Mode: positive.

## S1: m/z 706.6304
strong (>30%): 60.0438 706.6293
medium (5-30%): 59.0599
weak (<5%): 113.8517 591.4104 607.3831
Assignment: A weak lead: Cer 42:0;O4, C42H85NO5, [M+Na]+. Another ion of the same compound would help confirm this. Eluted at 989 s.
Assigned peaks: 60.0438 = C2H6NO+ | 706.6293 = precursor

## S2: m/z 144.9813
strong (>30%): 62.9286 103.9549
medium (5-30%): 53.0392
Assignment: Likely inorganic or metal-containing ion. Eluted at 991 s.

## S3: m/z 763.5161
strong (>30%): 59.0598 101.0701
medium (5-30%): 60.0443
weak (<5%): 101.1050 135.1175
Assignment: By mass alone: 101.0701 C4H9N2O+, 60.0443 C2H6NO+, 59.0598 C2H7N2+. Eluted at 1005 s.

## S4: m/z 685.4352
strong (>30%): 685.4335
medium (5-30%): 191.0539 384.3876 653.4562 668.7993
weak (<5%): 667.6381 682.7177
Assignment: Composition C42H63NaO4P+; not identified further. Another ion of the same compound would help confirm this. Eluted at 1006 s.

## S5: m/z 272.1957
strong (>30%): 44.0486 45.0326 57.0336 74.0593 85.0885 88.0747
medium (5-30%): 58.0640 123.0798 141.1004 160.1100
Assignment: Best ion formula, uncertain: C13H26N3O3+. This scan alone may not settle the call. Eluted at 1015 s.
Assigned peaks: 44.0486 = C2H6N+ | 45.0326 = C2H5O+ | 57.0336 = C3H5O+ | 58.0640 = C3H8N+ | 74.0593 = C3H8NO+ | 88.0747 = C4H10NO+ | 123.0798 = C8H11O+

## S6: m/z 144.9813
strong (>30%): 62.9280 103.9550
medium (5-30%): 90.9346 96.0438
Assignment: Likely inorganic or metal-containing ion. Eluted at 1029 s.

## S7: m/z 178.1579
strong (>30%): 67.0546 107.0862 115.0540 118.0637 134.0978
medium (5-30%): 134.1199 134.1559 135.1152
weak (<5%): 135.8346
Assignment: Best ion formula, uncertain: C12H20N+. This scan alone may not settle the call. Eluted at 1044 s.

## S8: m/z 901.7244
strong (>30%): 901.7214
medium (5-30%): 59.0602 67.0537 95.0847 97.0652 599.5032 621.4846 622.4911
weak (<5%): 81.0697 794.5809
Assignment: By mass alone: 97.0652 C6H9O+, 95.0847 C7H11+, 81.0697 C6H9+, 67.0537 C5H7+, 59.0602 C2H7N2+. Eluted at 1060 s.

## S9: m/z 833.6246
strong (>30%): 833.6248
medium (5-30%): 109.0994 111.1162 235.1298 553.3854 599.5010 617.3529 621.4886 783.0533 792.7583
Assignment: Best ion formula, uncertain: C51H86NaO7+. This scan alone may not settle the call. Eluted at 1062 s.
Ranked candidates for C51H86O7 [M+Na]+: CCC=CCC1C(O)CCC1CC(=O)OCC(COC(=O)CCCCCCCC=CCC=CCCCCC)OC(=O)CCCCCCCC=CCC=CCCCCC (0.16) | CCC=CCC1C(O)CCC1CC(=O)OC(COC(=O)CCCCCCCC=CCC=CCCCCC)COC(=O)CCCCCCCC=CCC=CCCCCC (0.06) | other (0.78)
Assigned peaks: 111.1162 = C8H15+ | 235.1298 = C12H20NaO3+ | 621.4886 = C41H65O4+ | 833.6248 = precursor

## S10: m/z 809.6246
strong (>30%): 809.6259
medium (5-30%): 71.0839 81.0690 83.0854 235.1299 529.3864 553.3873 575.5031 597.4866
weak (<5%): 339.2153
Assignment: By mass alone: 83.0854 C6H11+, 81.0690 C6H9+. Eluted at 1072 s.

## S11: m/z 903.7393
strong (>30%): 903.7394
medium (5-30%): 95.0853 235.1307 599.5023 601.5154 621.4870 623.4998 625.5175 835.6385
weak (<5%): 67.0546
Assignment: Best ion formula, uncertain: C59H99O6+. Eluted at 1076 s.
Assigned peaks: 67.0546 = C5H7+ | 95.0853 = C7H11+ | 599.5023 = C39H67O4+ | 601.5154 = C39H69O4+ | 621.4870 = C41H65O4+ | 623.4998 = C41H67O4+ | 625.5175 = C41H69O4+ | 903.7394 = precursor

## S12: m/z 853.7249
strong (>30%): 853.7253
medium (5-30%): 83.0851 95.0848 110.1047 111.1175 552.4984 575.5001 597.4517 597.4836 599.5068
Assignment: Best ion formula, uncertain: C55H97O6+. Eluted at 1087 s.
Assigned peaks: 83.0851 = C6H11+ | 95.0848 = C7H11+ | 111.1175 = C8H15+ | 575.5001 = C37H67O4+ | 597.4517 = C38H61O5+ | 597.4836 = C39H65O4+ | 853.7253 = precursor

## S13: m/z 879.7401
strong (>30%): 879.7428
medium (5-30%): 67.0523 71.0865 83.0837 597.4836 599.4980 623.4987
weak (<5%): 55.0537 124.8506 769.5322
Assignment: Best ion formula, uncertain: C57H99O6+. Eluted at 1093 s.

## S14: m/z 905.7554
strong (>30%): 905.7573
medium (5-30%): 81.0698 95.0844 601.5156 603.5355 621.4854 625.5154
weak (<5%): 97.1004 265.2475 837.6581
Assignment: C59H101O6+; most likely C59H100O6 as [M+H]+. No structure assigned. Eluted at 1096 s.
Assigned peaks: 81.0698 = C6H9+ | 95.0844 = C7H11+ | 97.1004 = C7H13+ | 601.5156 = C39H69O4+ | 603.5355 = C39H71O4+ | 621.4854 = C41H65O4+ | 625.5154 = C41H69O4+ | 905.7573 = precursor

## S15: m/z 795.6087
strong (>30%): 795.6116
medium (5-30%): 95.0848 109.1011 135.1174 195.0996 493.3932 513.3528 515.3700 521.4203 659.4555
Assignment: Best ion formula, uncertain: C48H84NaO7+. Eluted at 1097 s.
Assigned peaks: 95.0848 = C7H11+ | 109.1011 = C8H13+ | 135.1174 = C10H15+ | 195.0996 = C9H16NaO3+ | 513.3528 = C30H50NaO5+ | 521.4203 = C32H57O5+ | 795.6116 = precursor

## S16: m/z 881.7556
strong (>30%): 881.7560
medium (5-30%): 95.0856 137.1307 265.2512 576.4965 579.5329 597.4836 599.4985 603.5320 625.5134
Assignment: Best ion formula, uncertain: C55H102NaO6+. Eluted at 1108 s.
Assigned peaks: 95.0856 = C7H11+ | 265.2512 = C18H33O+ | 597.4836 = C37H66NaO4+ | 625.5134 = C39H70NaO4+ | 881.7560 = precursor

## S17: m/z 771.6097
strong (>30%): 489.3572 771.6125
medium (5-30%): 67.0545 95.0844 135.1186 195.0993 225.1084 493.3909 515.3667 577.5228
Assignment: Best ion formula, uncertain: C46H84NaO7+. Eluted at 1112 s.
Assigned peaks: 67.0545 = C5H7+ | 95.0844 = C7H11+ | 195.0993 = C9H16NaO3+ | 225.1084 = C10H18NaO4+ | 489.3572 = C30H49O5+ | 515.3667 = C30H52NaO5+ | 771.6125 = precursor

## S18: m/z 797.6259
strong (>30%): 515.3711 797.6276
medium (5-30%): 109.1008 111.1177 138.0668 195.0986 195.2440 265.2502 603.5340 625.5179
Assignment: Best ion formula, uncertain: C48H86NaO7+. Eluted at 1116 s.
Assigned peaks: 109.1008 = C8H13+ | 138.0668 = C8H10O2+• | 195.0986 = C9H16NaO3+ | 265.2502 = C16H34NaO+ | 797.6276 = precursor

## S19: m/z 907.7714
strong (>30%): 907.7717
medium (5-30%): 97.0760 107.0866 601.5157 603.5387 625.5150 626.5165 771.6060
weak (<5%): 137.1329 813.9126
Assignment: Best ion formula, uncertain: C59H103O6+. Eluted at 1118 s.

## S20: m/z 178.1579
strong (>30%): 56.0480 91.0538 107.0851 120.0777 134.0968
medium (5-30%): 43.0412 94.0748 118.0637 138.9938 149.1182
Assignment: C12H20N+; most likely C12H19N as [M+H]+. No structure assigned. This scan alone may not settle the call. Eluted at 1125 s.
Ranked candidates for C12H19N [M+H]+: [2,6-di(propan-2-yl)cyclohexa-2,5-dien-1-ylidene]azanide, CC(C)C1=CCC=C(C(C)C)C1=N (0.11) | 5-ethyl-N-methyl-2-propan-2-ylaniline, CCc1ccc(C(C)C)c(NC)c1 (0.06) | other (0.83)
Assigned peaks: 91.0538 = C7H7+ (loss of C5H13N) | 107.0851 = C8H11+ (loss of C4H9N) | 134.0968 = C9H12N+ (loss of C3H8)

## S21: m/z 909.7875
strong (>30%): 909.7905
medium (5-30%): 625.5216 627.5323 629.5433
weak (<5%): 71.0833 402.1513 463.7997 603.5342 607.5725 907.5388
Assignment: C59H105O6+; most likely C59H104O6 as [M+H]+. No structure assigned. Eluted at 1130 s.

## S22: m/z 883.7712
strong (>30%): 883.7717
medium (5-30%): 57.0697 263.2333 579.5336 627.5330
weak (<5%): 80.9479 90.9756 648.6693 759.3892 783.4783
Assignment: C57H103O6+; most likely C57H102O6 as [M+H]+. No structure assigned. Eluted at 1130 s.
Assigned peaks: 57.0697 = C4H9+ | 579.5336 = C37H71O4+ | 627.5330 = C41H71O4+ | 883.7717 = precursor

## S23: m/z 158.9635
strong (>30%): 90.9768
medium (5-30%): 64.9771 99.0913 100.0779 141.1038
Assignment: Likely inorganic or metal-containing ion. This scan alone may not settle the call. Eluted at 1131 s.

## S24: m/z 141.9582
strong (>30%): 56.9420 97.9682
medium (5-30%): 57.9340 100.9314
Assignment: Likely inorganic or metal-containing ion. Eluted at 1138 s.

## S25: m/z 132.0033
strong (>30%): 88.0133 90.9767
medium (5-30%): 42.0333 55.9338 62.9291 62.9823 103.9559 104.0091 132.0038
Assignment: Likely inorganic or metal-containing ion. This scan alone may not settle the call. Eluted at 1139 s.

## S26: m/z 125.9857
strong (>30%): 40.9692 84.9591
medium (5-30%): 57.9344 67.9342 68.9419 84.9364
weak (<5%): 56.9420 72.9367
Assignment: Likely inorganic or metal-containing ion. This scan alone may not settle the call. Eluted at 1141 s.

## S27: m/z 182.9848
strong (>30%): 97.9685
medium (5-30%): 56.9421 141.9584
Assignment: Probably not a sample metabolite as such: iron adduct ion, FeC5H7N2O2+. Eluted at 1142 s.

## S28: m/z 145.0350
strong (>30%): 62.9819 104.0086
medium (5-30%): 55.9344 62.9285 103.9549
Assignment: Likely inorganic or metal-containing ion. This scan alone may not settle the call. Eluted at 1153 s.

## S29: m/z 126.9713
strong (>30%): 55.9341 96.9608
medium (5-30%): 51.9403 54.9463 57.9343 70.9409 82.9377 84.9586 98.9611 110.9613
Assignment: Likely inorganic or metal-containing ion. Eluted at 1159 s.

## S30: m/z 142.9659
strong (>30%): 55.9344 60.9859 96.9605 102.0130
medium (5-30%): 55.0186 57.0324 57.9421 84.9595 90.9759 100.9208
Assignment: Best ion formula, uncertain: C3H5Cl2O2+. Some main peaks are unassigned, so the spectrum may be mixed. Eluted at 1165 s.

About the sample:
Sample origin: Aspergillus section Flavi
Instrument: Agilent Quadrupole Time-of-Flight LC/MS
Study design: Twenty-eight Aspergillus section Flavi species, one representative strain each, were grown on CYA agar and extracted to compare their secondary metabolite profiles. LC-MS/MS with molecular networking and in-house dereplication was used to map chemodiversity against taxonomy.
Run details: medium: Czapek yeast agar (CYA); material: agar culture plugs; extract: isopropanol:ethyl acetate (1:3) with 1% formic acid; time: 7 days
Project: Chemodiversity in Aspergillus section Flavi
